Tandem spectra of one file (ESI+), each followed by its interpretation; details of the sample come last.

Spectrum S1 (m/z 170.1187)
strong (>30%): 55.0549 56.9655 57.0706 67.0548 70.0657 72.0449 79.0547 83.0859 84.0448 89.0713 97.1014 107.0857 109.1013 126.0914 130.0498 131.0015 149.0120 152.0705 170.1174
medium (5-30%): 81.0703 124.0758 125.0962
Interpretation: Best ion formula, uncertain: C9H16NO2+. (p = 0.89). Eluted at 2.3 min.
Peak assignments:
55.0549 = C4H7+
57.0706 = C4H9+
67.0548 = C5H7+
70.0657 = C4H8N+
72.0449 = C3H6NO+ (C6H10O lost)
79.0547 = C6H7+ (C3H9NO2 lost)
81.0703 = C6H9+ (C3H7NO2 lost)
83.0859 = C6H11+ (C3H5NO2 lost)
84.0448 = C4H6NO+ (C5H10O lost)
97.1014 = C7H13+ (C2H3NO2 lost)
107.0857 = C8H11+ (CH5NO2 lost)
109.1013 = C8H13+ (CH3NO2 lost)
124.0758 = C7H10NO+ (C2H6O lost)
125.0962 = C8H13O+ (CH3NO lost)
126.0914 = C7H12NO+ (C2H4O lost)
170.1174 = C9H16NO2+ (precursor)

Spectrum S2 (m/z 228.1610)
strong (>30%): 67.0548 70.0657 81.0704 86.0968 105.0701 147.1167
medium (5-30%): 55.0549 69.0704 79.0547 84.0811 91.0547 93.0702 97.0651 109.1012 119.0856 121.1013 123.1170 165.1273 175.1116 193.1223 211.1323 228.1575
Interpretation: By mass alone: 123.1170 C9H15+, 121.1013 C9H13+, 109.1012 C8H13+, 97.0651 C6H9O+, 93.0702 C7H9+, 86.0968 C5H12N+, 84.0811 C5H10N+, 81.0704 C6H9+, 79.0547 C6H7+, 70.0657 C4H8N+, 69.0704 C5H9+, 67.0548 C5H7+, 55.0549 C4H7+. Eluted at 2.3 min.

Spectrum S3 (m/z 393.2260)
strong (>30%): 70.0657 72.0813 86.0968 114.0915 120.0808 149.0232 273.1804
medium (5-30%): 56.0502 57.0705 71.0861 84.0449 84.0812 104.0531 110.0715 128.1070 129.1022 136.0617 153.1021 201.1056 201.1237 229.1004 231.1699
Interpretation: By mass alone: 120.0808 C8H10N+, 110.0715 C5H8N3+, 86.0968 C5H12N+, 84.0812 C5H10N+, 84.0449 C4H6NO+, 72.0813 C4H10N+, 71.0861 C5H11+, 70.0657 C4H8N+, 57.0705 C4H9+, 56.0502 C3H6N+. Eluted at 2.3 min.

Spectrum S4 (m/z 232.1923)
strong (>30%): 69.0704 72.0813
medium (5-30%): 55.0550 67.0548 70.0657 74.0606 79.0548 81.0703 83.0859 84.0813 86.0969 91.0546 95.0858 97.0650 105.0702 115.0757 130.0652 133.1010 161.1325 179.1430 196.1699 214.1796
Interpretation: By mass alone: 161.1325 C12H17+, 115.0757 C6H11O2+, 86.0969 C5H12N+, 84.0813 C5H10N+, 83.0859 C6H11+, 74.0606 C3H8NO+, 72.0813 C4H10N+, 70.0657 C4H8N+, 69.0704 C5H9+, 55.0550 C4H7+. Eluted at 2.3 min.

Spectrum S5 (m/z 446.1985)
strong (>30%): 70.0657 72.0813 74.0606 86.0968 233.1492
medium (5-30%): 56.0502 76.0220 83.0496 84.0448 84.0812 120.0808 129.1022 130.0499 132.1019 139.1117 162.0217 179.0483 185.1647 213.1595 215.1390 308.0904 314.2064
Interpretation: By mass alone: 130.0499 C5H8NO3+, 120.0808 C8H10N+, 86.0968 C5H12N+, 84.0812 C5H10N+, 84.0448 C4H6NO+, 83.0496 C5H7O+, 74.0606 C3H8NO+, 72.0813 C4H10N+, 70.0657 C4H8N+, 56.0502 C3H6N+. Eluted at 2.3 min.

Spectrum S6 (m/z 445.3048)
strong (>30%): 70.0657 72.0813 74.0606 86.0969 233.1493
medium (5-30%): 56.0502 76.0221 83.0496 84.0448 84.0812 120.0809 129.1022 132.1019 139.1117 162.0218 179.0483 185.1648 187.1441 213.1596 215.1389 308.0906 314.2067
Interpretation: Ranked ion formulas (unconfirmed): C26H41N2O4+, score 0.77. If right, neutral C26H40N2O4, [M+H]+. If C26H41N2O4+: peaks explained: 233.1493 C10H21N2O4+, 215.1389 C10H19N2O3+, 213.1596 C11H21N2O2+, 187.1441 C9H19N2O2+, 185.1648 C10H21N2O+, 139.1117 C9H15O+, 132.1019 C6H14NO2+, 129.1022 C6H13N2O+, 120.0809 C8H10N+, 86.0969 C5H12N+, 84.0812 C5H10N+, 84.0448 C4H6NO+, 83.0496 C5H7O+, 74.0606 C3H8NO+, 72.0813 C4H10N+, 70.0657 C4H8N+, 56.0502 C3H6N+. Eluted at 2.3 min.

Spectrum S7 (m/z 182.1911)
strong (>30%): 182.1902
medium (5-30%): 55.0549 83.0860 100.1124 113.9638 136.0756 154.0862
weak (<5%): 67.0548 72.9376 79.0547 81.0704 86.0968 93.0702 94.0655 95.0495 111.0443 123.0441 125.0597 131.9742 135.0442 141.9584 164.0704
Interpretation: The ion is C12H24N+. Eluted at 2.4 min.

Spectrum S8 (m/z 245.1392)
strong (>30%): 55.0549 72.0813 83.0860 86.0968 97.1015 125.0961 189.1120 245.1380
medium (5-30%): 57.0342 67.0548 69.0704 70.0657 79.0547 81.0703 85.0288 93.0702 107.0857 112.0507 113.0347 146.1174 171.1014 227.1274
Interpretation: Neutral losses: C6H10O5 to 83.0860. By mass alone: 112.0507 C4H6N3O+, 107.0857 C8H11+, 97.1015 C7H13+, 93.0702 C7H9+, 86.0968 C5H12N+, 85.0288 C4H5O2+, 83.0860 C6H11+, 81.0703 C6H9+, 79.0547 C6H7+, 72.0813 C4H10N+, 70.0657 C4H8N+, 69.0704 C5H9+, 67.0548 C5H7+, 57.0342 C3H5O+, 55.0549 C4H7+. Ranked ion formulas (unconfirmed): C13H17N4O+, score 0.43. Eluted at 2.4 min.

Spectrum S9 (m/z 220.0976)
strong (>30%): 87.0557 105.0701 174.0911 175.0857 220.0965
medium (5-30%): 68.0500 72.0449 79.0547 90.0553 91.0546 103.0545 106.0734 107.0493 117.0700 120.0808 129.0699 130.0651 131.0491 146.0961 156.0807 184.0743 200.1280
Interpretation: Best ion formula, uncertain: C12H14NO3+. (p = 0.83). Eluted at 2.4 min.
Peak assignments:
68.0500 = C4H6N+
72.0449 = C3H6NO+
79.0547 = C6H7+
90.0553 = C3H8NO2+
91.0546 = C7H7+
103.0545 = C8H7+
105.0701 = C8H9+
107.0493 = C7H7O+
117.0700 = C9H9+
120.0808 = C8H10N+
129.0699 = C10H9+ (C2H5NO3 lost)
130.0651 = C9H8N+ (C3H6O3 lost)
131.0491 = C9H7O+ (C3H7NO2 lost)
146.0961 = C10H12N+ (C2H2O3 lost)
156.0807 = C11H10N+ (CH2O2 + H2O lost)
174.0911 = C11H12NO+ (CH2O2 lost)
220.0965 = C12H14NO3+ (precursor)

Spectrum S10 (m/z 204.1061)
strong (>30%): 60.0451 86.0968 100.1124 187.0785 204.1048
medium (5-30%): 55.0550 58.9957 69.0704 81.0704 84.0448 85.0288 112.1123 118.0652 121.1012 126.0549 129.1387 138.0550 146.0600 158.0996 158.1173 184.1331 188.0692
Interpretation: C9H18NO2S+; most likely C9H17NO2S as [M+H]+. No structure assigned. Class: Carboxylic acids and derivatives. This scan alone may not settle the call. (p = 0.90). Eluted at 2.4 min.
Peak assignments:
55.0550 = C4H7+
58.9957 = C2H3S+
60.0451 = C2H6NO+
69.0704 = C5H9+
81.0704 = C6H9+
84.0448 = C4H6NO+
85.0288 = C4H5O2+
86.0968 = C5H12N+
100.1124 = C6H14N+
112.1123 = C7H14N+ (C2H4O2S lost)
118.0652 = C8H8N+ (CH10O2S lost)
121.1012 = C9H13+ (H5NO2S lost)
126.0549 = C6H8NO2+ (C3H10S lost)
158.0996 = C8H16NS+ (CH2O2 lost)
158.1173 = C8H16NO2+ (CH2S lost)
187.0785 = C9H15O2S+ (NH3 lost)
204.1048 = C9H18NO2S+ (precursor)
Possible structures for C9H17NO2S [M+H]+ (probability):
2-pentyl-1,3-thiazolidine-4-carboxylic acid, CCCCCC1NC(C(=O)O)CS1, p=0.33
2-pentan-2-yl-1,3-thiazolidine-4-carboxylic acid, CCCC(C)C1NC(C(=O)O)CS1, p=0.05
not listed, p=0.62

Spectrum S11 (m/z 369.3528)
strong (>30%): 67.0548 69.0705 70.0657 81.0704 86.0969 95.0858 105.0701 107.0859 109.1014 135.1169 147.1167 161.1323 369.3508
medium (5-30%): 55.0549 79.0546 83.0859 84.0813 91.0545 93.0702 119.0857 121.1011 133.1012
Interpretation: By mass alone: 161.1323 C12H17+, 147.1167 C11H15+, 135.1169 C10H15+, 133.1012 C10H13+, 121.1011 C9H13+, 119.0857 C9H11+, 109.1014 C8H13+, 107.0859 C8H11+, 105.0701 C8H9+, 95.0858 C7H11+, 93.0702 C7H9+, 91.0545 C7H7+, 86.0969 C5H12N+, 84.0813 C5H10N+, 83.0859 C6H11+, 81.0704 C6H9+, 79.0546 C6H7+, 70.0657 C4H8N+, 69.0705 C5H9+, 67.0548 C5H7+, 55.0549 C4H7+. Eluted at 2.4 min.

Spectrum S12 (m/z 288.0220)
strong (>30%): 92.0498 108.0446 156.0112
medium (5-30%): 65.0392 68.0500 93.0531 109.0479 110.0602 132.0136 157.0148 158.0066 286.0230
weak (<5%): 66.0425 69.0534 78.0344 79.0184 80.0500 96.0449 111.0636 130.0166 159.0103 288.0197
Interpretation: By mass alone: 108.0446 C6H6NO+, 68.0500 C4H6N+, 65.0392 C5H5+. Eluted at 2.4 min.

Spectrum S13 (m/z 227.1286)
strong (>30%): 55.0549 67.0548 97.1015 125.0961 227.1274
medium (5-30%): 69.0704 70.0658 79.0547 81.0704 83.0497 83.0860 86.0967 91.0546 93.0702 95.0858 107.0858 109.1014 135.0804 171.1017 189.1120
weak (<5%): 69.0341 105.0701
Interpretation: Neutral losses: C5H8O4 to 95.0858, C6H10O4 to 81.0704. By mass alone: 109.1014 C8H13+, 107.0858 C8H11+, 105.0701 C8H9+, 97.1015 C7H13+, 95.0858 C7H11+, 93.0702 C7H9+, 91.0546 C7H7+, 86.0967 C5H12N+, 83.0860 C6H11+, 83.0497 C5H7O+, 81.0704 C6H9+, 79.0547 C6H7+, 70.0658 C4H8N+, 69.0704 C5H9+, 69.0341 C4H5O+, 67.0548 C5H7+, 55.0549 C4H7+. Eluted at 2.4 min.

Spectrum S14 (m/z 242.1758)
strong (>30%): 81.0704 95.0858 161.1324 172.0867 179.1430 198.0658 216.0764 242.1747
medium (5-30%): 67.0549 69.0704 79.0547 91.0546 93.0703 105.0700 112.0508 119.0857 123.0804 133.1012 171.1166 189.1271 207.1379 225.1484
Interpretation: Best ion formula, uncertain: C13H24NO3+. This scan alone may not settle the call. (p = 0.76). Eluted at 2.4 min.
Peak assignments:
67.0549 = C5H7+
69.0704 = C5H9+
79.0547 = C6H7+
81.0704 = C6H9+
91.0546 = C7H7+
93.0703 = C7H9+
95.0858 = C7H11+
105.0700 = C8H9+
119.0857 = C9H11+
123.0804 = C8H11O+
133.1012 = C10H13+
161.1324 = C12H17+ (CH7NO3 lost)
171.1166 = C13H15+ (H9NO3 lost)
179.1430 = C12H19O+ (CH5NO2 lost)
189.1271 = C13H17O+ (2 H2O + NH3 lost)
207.1379 = C13H19O2+ (H2O + NH3 lost)
225.1484 = C13H21O3+ (NH3 lost)
242.1747 = C13H24NO3+ (precursor)

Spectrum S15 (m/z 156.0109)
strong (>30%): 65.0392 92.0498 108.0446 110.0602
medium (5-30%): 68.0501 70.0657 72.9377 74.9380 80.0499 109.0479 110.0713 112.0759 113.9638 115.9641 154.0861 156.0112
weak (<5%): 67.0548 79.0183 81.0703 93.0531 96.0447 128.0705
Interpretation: [M+H-H2O]+ of C6H7NO3S, probably Sulfanilic acid, Nc1ccc(S(=O)(=O)O)cc1. (p = 0.78). Eluted at 2.4 min.
Peak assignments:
65.0392 = C5H5+ (CHNO2S lost)
68.0501 = C4H6N+ (C2O2S lost)
79.0183 = C5H3O+ (CH3NOS lost)
80.0499 = C5H6N+ (CO2S lost)
92.0498 = C6H6N+ from *c1ccc(N)cc1
96.0447 = C5H6NO+ (COS lost)
108.0446 = C6H6NO+ (OS lost)
113.9638 = C3NO2S+ (C3H6 lost)
156.0112 = C6H6NO2S+ (precursor)
Possible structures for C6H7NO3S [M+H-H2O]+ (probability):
Sulfanilic acid, Nc1ccc(S(=O)(=O)O)cc1, p=0.78
6-iminocyclohexa-1,4-diene-1-sulfonic acid, N=C1C=CCC=C1S(=O)(=O)O, p=0.07
1H-azepine-3-sulfonic acid, O=S(=O)(O)C1=CNC=CC=C1, p=0.04
not listed, p=0.11

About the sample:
Organism: Mus musculus
Mass spectrometer: Q Exactive Plus
Study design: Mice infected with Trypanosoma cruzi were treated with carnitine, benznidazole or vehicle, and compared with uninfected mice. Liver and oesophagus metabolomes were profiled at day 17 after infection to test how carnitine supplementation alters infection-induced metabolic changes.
This injection: material: oesophagus; time: 17 days after infection; method: C8 column, positive mode, Q Exactive Plus; treatment: infected, vehicle (water); health: acute Chagas disease; strain: C3H/HeJ
Data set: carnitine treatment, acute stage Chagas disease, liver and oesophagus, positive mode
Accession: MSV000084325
